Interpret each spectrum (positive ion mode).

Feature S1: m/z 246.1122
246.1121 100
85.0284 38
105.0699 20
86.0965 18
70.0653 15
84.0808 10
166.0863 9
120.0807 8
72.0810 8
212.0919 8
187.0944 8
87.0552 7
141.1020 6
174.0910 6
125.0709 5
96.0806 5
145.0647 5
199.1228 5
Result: Best ion formula, uncertain: C14H16NO3+. Eluted at 75 s.
Fragment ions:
  70.0653 C4H8N+
  72.0810 C4H10N+
  84.0808 C5H10N+
  85.0284 C4H5O2+
  96.0806 C6H10N+
  105.0699 C8H9+
  120.0807 C8H10N+
  145.0647 C10H9O+
  166.0863 C9H12NO2+ (loss of C5H4O)
  174.0910 C11H12NO+ (loss of C3H4O2)
  246.1121 precursor

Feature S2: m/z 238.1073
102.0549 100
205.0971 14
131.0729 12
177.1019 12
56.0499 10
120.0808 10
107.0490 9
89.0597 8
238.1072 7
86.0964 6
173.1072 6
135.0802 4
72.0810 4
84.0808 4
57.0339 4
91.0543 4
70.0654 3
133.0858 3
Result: Likely formula C12H15NO4 ([M+H]+, ion C12H16NO4+). Eluted at 76 s.
Fragment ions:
  56.0499 C3H6N+
  72.0810 C4H10N+
  86.0964 C5H12N+
  89.0597 C4H9O2+
  102.0549 C4H8NO2+
  107.0490 C7H7O+
  120.0808 C8H10N+
  131.0729 C9H9N+•
  135.0802 C9H11O+
  238.1072 precursor

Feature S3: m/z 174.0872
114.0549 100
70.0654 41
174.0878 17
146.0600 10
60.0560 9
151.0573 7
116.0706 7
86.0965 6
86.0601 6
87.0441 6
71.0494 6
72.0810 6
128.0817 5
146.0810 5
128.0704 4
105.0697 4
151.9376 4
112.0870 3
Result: Tentatively 2-oxoarginine, N=C(N)NCCCC(=O)C(=O)O (C6H11N3O3, [M+H]+). Eluted at 79 s.
Fragment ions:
  70.0654 C4H8N+
  71.0494 C4H7O+
  72.0810 C4H10N+
  86.0601 C4H8NO+ (loss of C2H4N2O2)
  86.0965 C5H12N+ (loss of CN2O3)
  87.0441 C4H7O2+ (loss of C2H5N3O)
  114.0549 C5H8NO2+ (loss of CH4N2O)
  116.0706 C5H10NO2+ (loss of CH2N2O)
  128.0817 C5H10N3O+ (loss of CH2O2)
  174.0878 precursor
Chance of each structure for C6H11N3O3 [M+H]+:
  2-oxoarginine, N=C(N)NCCCC(=O)C(=O)O, p=0.51
  other, p=0.49

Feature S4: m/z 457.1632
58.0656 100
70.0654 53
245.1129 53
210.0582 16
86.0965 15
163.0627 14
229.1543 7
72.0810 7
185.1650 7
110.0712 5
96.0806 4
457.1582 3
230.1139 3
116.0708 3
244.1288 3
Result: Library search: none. Formula candidates: C20H29N2O8S+ (97% of fragment height). By mass alone: 86.0965 C5H12N+, 72.0810 C4H10N+, 70.0654 C4H8N+, 58.0656 C3H8N+. Eluted at 80 s.

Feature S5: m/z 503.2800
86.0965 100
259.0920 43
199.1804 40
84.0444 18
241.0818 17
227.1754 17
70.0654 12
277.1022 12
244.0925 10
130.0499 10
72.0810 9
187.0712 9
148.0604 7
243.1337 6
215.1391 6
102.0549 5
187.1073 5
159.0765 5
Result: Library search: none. Formula: undetermined. By mass alone: 148.0604 C5H10NO4+, 130.0499 C5H8NO3+, 102.0549 C4H8NO2+, 86.0965 C5H12N+, 84.0444 C4H6NO+, 72.0810 C4H10N+, 70.0654 C4H8N+. Eluted at 83 s.

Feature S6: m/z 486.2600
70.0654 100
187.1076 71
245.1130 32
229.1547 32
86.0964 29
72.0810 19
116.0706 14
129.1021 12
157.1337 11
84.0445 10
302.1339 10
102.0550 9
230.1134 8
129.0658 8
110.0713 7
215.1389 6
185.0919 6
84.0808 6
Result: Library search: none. Formula candidates: C26H36N3O6+ (100% of fragment height). By mass alone: 157.1337 C8H17N2O+, 129.1021 C6H13N2O+, 129.0658 C5H9N2O2+, 116.0706 C5H10NO2+, 110.0713 C5H8N3+, 102.0550 C4H8NO2+, 86.0964 C5H12N+, 84.0808 C5H10N+, 84.0445 C4H6NO+, 72.0810 C4H10N+, 70.0654 C4H8N+. Eluted at 87 s.

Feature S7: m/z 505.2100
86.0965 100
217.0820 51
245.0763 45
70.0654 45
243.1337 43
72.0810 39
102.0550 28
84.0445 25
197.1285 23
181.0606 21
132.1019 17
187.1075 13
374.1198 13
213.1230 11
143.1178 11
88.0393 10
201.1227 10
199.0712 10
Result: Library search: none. Formula: undetermined. By mass alone: 143.1178 C7H15N2O+, 132.1019 C6H14NO2+, 102.0550 C4H8NO2+, 88.0393 C3H6NO2+, 86.0965 C5H12N+, 84.0445 C4H6NO+, 72.0810 C4H10N+, 70.0654 C4H8N+. Eluted at 89 s.

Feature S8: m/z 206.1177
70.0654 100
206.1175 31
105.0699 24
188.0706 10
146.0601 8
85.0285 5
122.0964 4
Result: Likely formula C12H15NO2 ([M+H]+, ion C12H16NO2+). Eluted at 89 s.
Fragment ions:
  70.0654 C4H8N+
  85.0285 C4H5O2+
  105.0699 C8H9+
  146.0601 C9H8NO+ (loss of C3H8O)
  206.1175 precursor
Chance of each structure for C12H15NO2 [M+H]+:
  (3-methylphenyl) pyrrolidine-2-carboxylate, Cc1cccc(OC(=O)C2CCCN2)c1, p=0.38
  (4-methylphenyl) pyrrolidine-2-carboxylate, Cc1ccc(OC(=O)C2CCCN2)cc1, p=0.08
  other, p=0.54

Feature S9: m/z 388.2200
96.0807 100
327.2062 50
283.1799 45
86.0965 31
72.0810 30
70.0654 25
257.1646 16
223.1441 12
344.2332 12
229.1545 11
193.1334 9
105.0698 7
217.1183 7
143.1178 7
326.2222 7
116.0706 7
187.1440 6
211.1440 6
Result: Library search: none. Formula: undetermined. By mass alone: 143.1178 C7H15N2O+, 116.0706 C5H10NO2+, 105.0698 C8H9+, 96.0807 C6H10N+, 86.0965 C5H12N+, 72.0810 C4H10N+, 70.0654 C4H8N+. Eluted at 90 s.

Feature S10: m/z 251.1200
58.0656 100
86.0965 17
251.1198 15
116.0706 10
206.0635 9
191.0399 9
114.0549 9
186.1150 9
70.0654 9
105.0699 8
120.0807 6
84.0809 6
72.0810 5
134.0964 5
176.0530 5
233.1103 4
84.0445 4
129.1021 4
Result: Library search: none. Formula candidates: C13H19N2OS+ (89% of fragment height). If right, neutral C13H18N2OS, [M+H]+. Assuming C13H19N2OS+: assigned ions: 233.1103 C13H17N2S+, 206.0635 C11H12NOS+, 176.0530 C10H10NS+, 134.0964 C9H12N+, 120.0807 C8H10N+, 105.0699 C8H9+, 86.0965 C5H12N+, 84.0809 C5H10N+, 72.0810 C4H10N+, 70.0654 C4H8N+, 58.0656 C3H8N+. Eluted at 91 s.

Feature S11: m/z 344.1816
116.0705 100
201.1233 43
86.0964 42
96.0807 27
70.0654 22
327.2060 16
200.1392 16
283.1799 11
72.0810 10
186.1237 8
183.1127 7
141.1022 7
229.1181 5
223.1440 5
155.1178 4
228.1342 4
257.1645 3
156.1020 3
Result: [M+H]+ of C15H25N3O6; a weak lead is Asp-Ile-Pro, CCC(C)C(NC(=O)C(N)CC(=O)O)C(=O)N1CCCC1C(=O)O or something close to it. Class: Carboxylic acids and derivatives. Eluted at 91 s.
Fragment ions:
  70.0654 C4H8N+
  72.0810 C4H10N+
  86.0964 C5H12N+
  96.0807 C6H10N+
  116.0705 C5H10NO2+
  141.1022 C7H13N2O+
  155.1178 C8H15N2O+
  183.1127 C9H15N2O2+
  186.1237 C8H16N3O2+
  200.1392 C9H18N3O2+
  201.1233 C9H17N2O3+
  223.1440 C12H19N2O2+
  229.1181 C10H17N2O4+
Chance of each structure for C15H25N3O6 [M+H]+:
  Asp-Ile-Pro, CCC(C)C(NC(=O)C(N)CC(=O)O)C(=O)N1CCCC1C(=O)O, p=0.50
  Asp-Leu-Pro, CC(C)CC(NC(=O)C(N)CC(=O)O)C(=O)N1CCCC1C(=O)O, p=0.05
  other, p=0.45

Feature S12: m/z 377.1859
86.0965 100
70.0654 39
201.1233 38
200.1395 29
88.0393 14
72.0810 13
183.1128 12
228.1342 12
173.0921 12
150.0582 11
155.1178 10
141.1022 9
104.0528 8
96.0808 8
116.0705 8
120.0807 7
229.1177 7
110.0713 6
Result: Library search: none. Formula: undetermined. By mass alone: 173.0921 C7H13N2O3+, 155.1178 C8H15N2O+, 141.1022 C7H13N2O+, 120.0807 C8H10N+, 116.0705 C5H10NO2+, 110.0713 C5H8N3+, 96.0808 C6H10N+, 88.0393 C3H6NO2+, 86.0965 C5H12N+, 72.0810 C4H10N+, 70.0654 C4H8N+. Eluted at 97 s.

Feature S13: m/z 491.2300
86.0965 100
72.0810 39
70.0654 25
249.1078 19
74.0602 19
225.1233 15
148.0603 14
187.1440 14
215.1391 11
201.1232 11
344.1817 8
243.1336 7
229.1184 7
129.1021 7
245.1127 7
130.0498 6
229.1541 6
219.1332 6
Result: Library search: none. Formula: undetermined. By mass alone: 130.0498 C5H8NO3+, 129.1021 C6H13N2O+, 86.0965 C5H12N+, 74.0602 C3H8NO+, 72.0810 C4H10N+, 70.0654 C4H8N+. Eluted at 97 s.

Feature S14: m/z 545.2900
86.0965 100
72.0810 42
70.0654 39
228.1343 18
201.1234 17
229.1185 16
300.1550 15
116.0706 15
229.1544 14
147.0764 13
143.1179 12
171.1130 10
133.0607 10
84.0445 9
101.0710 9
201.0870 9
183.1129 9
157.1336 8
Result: Best ion formula, uncertain: C23H41N6O9+. This scan alone may not settle the call. Eluted at 97 s.
Fragment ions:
  70.0654 C4H8N+
  72.0810 C4H10N+
  84.0445 C4H6NO+
  86.0965 C5H12N+
  101.0710 C4H9N2O+
  116.0706 C5H10NO2+
  133.0607 C4H9N2O3+
  143.1179 C7H15N2O+
  147.0764 C5H11N2O3+
  157.1336 C8H17N2O+
  171.1130 C8H15N2O2+
  183.1129 C9H15N2O2+
  201.0870 C8H13N2O4+
  201.1234 C9H17N2O3+
  228.1343 C10H18N3O3+
  229.1185 C10H17N2O4+
  229.1544 C11H21N2O3+
  300.1550 C13H22N3O5+

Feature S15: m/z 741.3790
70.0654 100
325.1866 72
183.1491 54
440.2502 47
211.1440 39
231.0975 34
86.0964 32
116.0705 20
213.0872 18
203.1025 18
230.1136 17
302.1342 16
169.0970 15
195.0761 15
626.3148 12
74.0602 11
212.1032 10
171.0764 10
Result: Best ion formula, uncertain: C32H53N8O12+. Eluted at 107 s.
Fragment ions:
  70.0654 C4H8N+
  74.0602 C3H8NO+
  86.0964 C5H12N+
  116.0705 C5H10NO2+
  169.0970 C8H13N2O2+
  171.0764 C7H11N2O3+
  183.1491 C10H19N2O+
  195.0761 C9H11N2O3+
  203.1025 C8H15N2O4+
  211.1440 C11H19N2O2+
  212.1032 C9H14N3O3+
  213.0872 C9H13N2O4+
  230.1136 C9H16N3O4+
  231.0975 C9H15N2O5+
  302.1342 C12H20N3O6+
Chance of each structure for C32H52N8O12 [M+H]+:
  CC(C)CC(NC(=O)C1CCCN1C(=O)C(C)NC(=O)C(CCC(=O)O)NC(=O)C(N)C(C)O)C(=O)NC(CC(N)=O)C(=O)N1CCCC1C(=O)O (in silico), p=0.12
  other, p=0.88

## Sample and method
Source given for the study: environmental samples
Acquired on: Q Exactive
Preparation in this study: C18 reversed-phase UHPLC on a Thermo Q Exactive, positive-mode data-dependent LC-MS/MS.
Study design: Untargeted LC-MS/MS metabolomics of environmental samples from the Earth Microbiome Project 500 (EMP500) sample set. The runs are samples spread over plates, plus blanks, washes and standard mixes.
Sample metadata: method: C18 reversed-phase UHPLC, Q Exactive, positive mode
Dataset: EMP 500 Metabolomics
Tags: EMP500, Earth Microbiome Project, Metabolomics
